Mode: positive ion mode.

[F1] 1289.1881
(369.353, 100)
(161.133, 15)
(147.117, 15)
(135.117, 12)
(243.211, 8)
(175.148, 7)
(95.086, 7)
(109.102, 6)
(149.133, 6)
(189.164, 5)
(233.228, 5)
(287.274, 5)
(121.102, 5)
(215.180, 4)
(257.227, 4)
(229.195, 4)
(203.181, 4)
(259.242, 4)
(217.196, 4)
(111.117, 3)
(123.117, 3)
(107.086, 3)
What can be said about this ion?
By mass alone: 161.133 C12H17+, 149.133 C11H17+, 147.117 C11H15+, 135.117 C10H15+, 109.102 C8H13+, 95.086 C7H11+. Retention time: 21.6 min. Collision energy 27.5.

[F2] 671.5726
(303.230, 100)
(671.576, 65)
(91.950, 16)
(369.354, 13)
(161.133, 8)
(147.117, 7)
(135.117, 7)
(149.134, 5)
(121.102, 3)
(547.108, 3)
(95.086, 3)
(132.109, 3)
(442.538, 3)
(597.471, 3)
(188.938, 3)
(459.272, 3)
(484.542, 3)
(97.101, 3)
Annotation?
Tentatively the lipid CE 18:2 (C45H76O2, [M+Na]+). Retention time: 21.5 min. Collision energy 27.5.

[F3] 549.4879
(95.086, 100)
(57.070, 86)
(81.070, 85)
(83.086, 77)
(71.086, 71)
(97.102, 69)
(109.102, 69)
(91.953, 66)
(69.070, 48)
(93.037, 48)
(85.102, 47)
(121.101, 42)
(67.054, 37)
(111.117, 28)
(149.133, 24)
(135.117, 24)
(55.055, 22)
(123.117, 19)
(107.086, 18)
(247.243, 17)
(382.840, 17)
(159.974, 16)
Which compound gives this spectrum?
By mass alone: 109.102 C8H13+, 97.102 C7H13+, 95.086 C7H11+, 83.086 C6H11+, 81.070 C6H9+, 71.086 C5H11+, 69.070 C5H9+, 57.070 C4H9+. Ranked ion formulas (unconfirmed): C35H65O4+ (score 0.65, explains 89%). Retention time: 21.6 min. Collision energy 27.5.

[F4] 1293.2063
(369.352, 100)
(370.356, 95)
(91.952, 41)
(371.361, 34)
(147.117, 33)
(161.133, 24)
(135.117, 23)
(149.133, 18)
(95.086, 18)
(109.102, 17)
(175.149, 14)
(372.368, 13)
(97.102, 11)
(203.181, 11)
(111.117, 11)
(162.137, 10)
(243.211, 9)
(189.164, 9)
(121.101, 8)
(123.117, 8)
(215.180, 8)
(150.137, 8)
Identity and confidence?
By mass alone: 161.133 C12H17+, 149.133 C11H17+, 147.117 C11H15+, 121.101 C9H13+, 111.117 C8H15+, 109.102 C8H13+, 97.102 C7H13+, 95.086 C7H11+. Retention time: 21.7 min. Collision energy 27.5.

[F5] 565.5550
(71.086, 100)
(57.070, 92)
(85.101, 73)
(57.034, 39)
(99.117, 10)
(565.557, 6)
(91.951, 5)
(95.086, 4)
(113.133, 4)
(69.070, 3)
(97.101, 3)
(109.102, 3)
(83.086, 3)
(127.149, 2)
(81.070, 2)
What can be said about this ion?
By mass alone: 99.117 C7H15+, 85.101 C6H13+, 71.086 C5H11+, 57.070 C4H9+, 57.034 C3H5O+. Ranked ion formulas (unconfirmed): C37H73O3+ (score 0.70, explains 94%). If right, neutral C37H72O3, [M+H]+. Retention time: 21.7 min. Collision energy 27.5.

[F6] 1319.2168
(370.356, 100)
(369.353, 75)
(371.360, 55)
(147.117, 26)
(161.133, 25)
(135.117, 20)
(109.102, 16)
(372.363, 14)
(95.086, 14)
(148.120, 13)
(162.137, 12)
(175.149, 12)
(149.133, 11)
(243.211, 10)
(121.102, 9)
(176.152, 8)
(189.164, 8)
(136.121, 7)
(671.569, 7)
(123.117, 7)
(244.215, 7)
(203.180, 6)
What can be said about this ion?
By mass alone: 161.133 C12H17+, 149.133 C11H17+, 147.117 C11H15+, 135.117 C10H15+, 123.117 C9H15+, 121.102 C9H13+, 109.102 C8H13+, 95.086 C7H11+. Retention time: 21.6 min. Collision energy 27.5.

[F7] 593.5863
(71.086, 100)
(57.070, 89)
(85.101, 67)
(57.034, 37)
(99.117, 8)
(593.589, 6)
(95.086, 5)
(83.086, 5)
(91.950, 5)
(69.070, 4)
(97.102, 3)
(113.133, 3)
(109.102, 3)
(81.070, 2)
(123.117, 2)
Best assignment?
By mass alone: 99.117 C7H15+, 95.086 C7H11+, 85.101 C6H13+, 83.086 C6H11+, 71.086 C5H11+, 57.070 C4H9+, 57.034 C3H5O+. Ranked ion formulas (unconfirmed): C39H77O3+ (score 0.82, explains 96%). If right, neutral C39H76O3, [M+H]+. Retention time: 21.7 min. Collision energy 27.5.

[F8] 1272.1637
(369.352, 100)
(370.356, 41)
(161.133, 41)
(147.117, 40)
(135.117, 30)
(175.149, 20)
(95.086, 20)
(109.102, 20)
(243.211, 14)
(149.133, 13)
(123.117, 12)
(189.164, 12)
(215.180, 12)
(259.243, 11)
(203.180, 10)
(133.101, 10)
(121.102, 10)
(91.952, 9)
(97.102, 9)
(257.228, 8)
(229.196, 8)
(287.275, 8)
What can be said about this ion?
By mass alone: 161.133 C12H17+, 149.133 C11H17+, 147.117 C11H15+, 135.117 C10H15+, 121.102 C9H13+, 109.102 C8H13+, 97.102 C7H13+, 95.086 C7H11+. Retention time: 21.5 min. Collision energy 27.5.

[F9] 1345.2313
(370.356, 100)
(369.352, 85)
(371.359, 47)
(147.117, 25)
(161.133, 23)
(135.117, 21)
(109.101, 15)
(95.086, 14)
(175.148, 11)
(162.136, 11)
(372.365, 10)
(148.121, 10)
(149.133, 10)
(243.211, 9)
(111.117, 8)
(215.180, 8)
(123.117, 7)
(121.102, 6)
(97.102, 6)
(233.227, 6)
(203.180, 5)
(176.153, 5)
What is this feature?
By mass alone: 161.133 C12H17+, 149.133 C11H17+, 147.117 C11H15+, 135.117 C10H15+, 123.117 C9H15+, 111.117 C8H15+, 109.101 C8H13+, 95.086 C7H11+. Retention time: 21.7 min. Collision energy 27.5.

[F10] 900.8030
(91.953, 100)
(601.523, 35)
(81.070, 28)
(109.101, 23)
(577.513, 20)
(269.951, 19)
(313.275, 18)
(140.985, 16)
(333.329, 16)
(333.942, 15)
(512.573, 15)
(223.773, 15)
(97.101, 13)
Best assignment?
Best ion formula, uncertain: C57H106NO6+. Some main peaks are unassigned, so the spectrum may be mixed. Retention time: 21.6 min. Collision energy 27.5.

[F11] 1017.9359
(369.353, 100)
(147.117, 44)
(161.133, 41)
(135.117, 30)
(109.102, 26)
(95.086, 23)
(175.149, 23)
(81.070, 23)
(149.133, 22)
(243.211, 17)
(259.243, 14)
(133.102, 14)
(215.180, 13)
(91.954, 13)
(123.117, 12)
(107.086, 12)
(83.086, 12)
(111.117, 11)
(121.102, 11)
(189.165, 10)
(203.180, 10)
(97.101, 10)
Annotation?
By mass alone: 161.133 C12H17+, 149.133 C11H17+, 147.117 C11H15+, 135.117 C10H15+, 133.102 C10H13+, 109.102 C8H13+, 95.086 C7H11+, 81.070 C6H9+. Retention time: 21.6 min. Collision energy 27.5.

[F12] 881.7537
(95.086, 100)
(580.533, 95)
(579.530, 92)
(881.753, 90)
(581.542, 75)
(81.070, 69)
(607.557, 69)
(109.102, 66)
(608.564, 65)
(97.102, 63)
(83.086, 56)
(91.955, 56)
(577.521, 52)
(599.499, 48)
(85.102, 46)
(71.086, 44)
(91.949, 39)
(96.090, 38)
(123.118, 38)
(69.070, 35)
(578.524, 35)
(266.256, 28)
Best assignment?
Best ion formula, uncertain: C55H102NaO6+. The spectrum may be mixed. Retention time: 21.5 min. Collision energy 27.5.

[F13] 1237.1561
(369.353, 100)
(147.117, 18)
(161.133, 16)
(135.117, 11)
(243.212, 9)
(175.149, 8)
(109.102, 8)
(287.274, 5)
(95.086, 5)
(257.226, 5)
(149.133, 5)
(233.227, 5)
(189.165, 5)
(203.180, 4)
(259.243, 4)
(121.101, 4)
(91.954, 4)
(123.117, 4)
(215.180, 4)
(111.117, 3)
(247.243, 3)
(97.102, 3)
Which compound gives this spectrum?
By mass alone: 161.133 C12H17+, 147.117 C11H15+, 135.117 C10H15+, 109.102 C8H13+, 95.086 C7H11+. Retention time: 21.6 min. Collision energy 27.5.

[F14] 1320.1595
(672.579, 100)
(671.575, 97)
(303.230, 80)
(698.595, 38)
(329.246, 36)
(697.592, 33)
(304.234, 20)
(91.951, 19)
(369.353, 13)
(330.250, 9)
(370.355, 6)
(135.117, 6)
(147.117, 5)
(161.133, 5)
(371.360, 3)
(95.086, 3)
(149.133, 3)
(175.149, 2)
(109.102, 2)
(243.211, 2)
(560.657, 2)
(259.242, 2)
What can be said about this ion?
Best ion formula, uncertain: C90H152NaO4+. Some main peaks are unassigned, so the spectrum may be mixed. Retention time: 21.6 min. Collision energy 27.5.

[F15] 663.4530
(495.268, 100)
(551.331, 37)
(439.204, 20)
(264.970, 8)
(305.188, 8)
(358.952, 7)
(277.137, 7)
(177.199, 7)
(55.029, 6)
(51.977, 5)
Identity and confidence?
[M+H]+ of C42H63O4P; probably Tris(2,4-di-tert-butylphenyl)phosphate, CC(C)(C)c1ccc(OP(=O)(Oc2ccc(C(C)(C)C)cc2C(C)(C)C)Oc2ccc(C(C)(C)C)cc2C(C)(C)C)c(C(C)(C)C)c1 or a near isomer. Likely class: Organic phosphoric acids and derivatives. Retention time: 21.5 min. Collision energy 27.5.
Chance of each structure for C42H63O4P [M+H]+: 0.38 Tris(2,4-di-tert-butylphenyl)phosphate, CC(C)(C)c1ccc(OP(=O)(Oc2ccc(C(C)(C)C)cc2C(C)(C)C)Oc2ccc(C(C)(C)C)cc2C(C)(C)C)c(C(C)(C)C)c1; 0.04 tris(3,5-ditert-butylphenyl) phosphate, CC(C)(C)c1cc(OP(=O)(Oc2cc(C(C)(C)C)cc(C(C)(C)C)c2)Oc2cc(C(C)(C)C)cc(C(C)(C)C)c2)cc(C(C)(C)C)c1; 0.58 none of these

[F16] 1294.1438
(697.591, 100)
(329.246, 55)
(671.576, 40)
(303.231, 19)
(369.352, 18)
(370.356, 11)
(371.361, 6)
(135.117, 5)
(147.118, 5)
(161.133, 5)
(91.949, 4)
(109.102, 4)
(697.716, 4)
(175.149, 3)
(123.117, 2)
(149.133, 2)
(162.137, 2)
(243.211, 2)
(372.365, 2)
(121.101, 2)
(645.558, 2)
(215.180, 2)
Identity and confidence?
By mass alone: 161.133 C12H17+, 147.118 C11H15+, 135.117 C10H15+. Retention time: 21.7 min. Collision energy 27.5.

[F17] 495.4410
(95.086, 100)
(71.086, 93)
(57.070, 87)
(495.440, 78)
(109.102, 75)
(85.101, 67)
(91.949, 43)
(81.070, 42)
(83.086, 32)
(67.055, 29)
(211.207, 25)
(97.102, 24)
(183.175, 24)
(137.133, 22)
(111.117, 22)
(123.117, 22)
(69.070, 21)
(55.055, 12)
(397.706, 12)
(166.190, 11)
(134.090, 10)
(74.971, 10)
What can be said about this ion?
Best ion formula, uncertain: C31H59O4+. Retention time: 21.6 min. Collision energy 27.5.

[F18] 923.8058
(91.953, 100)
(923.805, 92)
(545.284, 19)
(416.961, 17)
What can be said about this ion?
Best ion formula, uncertain: C58H108NaO6+. This ion alone may not settle the call. Some main peaks are unassigned, so the spectrum may be mixed. Retention time: 21.5 min. Collision energy 27.5.

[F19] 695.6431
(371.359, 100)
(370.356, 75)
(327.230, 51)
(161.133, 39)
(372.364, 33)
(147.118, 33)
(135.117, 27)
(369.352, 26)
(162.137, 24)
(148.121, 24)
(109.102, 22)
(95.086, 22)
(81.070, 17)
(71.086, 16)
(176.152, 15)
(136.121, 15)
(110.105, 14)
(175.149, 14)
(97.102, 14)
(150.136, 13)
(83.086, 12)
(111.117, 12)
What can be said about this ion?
By mass alone: 161.133 C12H17+, 147.118 C11H15+, 135.117 C10H15+, 109.102 C8H13+, 97.102 C7H13+, 83.086 C6H11+, 81.070 C6H9+, 71.086 C5H11+. Ranked ion formulas (unconfirmed): C46H83N2O2+ (score 0.64, explains 89%). Retention time: 21.7 min. Collision energy 27.5.

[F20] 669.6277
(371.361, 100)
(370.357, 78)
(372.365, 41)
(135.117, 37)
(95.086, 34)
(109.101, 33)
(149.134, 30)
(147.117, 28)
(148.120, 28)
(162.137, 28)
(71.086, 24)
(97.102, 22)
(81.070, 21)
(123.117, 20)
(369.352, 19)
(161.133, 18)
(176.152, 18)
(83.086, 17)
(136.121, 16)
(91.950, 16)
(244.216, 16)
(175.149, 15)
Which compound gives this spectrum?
Best ion formula, uncertain: C44H81N2O2+. This spectrum alone may not be enough to confirm it. Retention time: 21.6 min. Collision energy 27.5.
Chance of each structure for C44H80N2O2 [M+H]+: 0.32 CCCCCCCCCCCCCCCCCC(=O)NCc1cccc(CNC(=O)CCCCCCCCCCCCCCCCC)c1; 0.68 none of these

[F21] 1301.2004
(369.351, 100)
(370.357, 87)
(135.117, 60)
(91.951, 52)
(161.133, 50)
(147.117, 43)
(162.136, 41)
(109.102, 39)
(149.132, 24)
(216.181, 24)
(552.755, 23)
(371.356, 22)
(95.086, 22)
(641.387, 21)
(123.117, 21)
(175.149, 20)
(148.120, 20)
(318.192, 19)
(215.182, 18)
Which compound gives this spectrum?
By mass alone: 161.133 C12H17+, 147.117 C11H15+, 135.117 C10H15+, 109.102 C8H13+. Retention time: 21.6 min. Collision energy 27.5.

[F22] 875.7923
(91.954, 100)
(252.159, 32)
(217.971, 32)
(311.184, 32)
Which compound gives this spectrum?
Best ion formula, uncertain: C55H104NO6+. The selected precursor is its M+1 isotope peak. Retention time: 21.6 min. Collision energy 27.5.

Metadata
Species: Mus musculus
Mass spectrometer: Thermo Q Exactive Orbitrap
Sample metadata: medium: linoleic acid-enriched diet; material: blood plasma; treatment: vehicle; diet: LA; chromatography: Reversed phase; Thermo Acclaim C30 (150 x 2.1mm,3um)
Project: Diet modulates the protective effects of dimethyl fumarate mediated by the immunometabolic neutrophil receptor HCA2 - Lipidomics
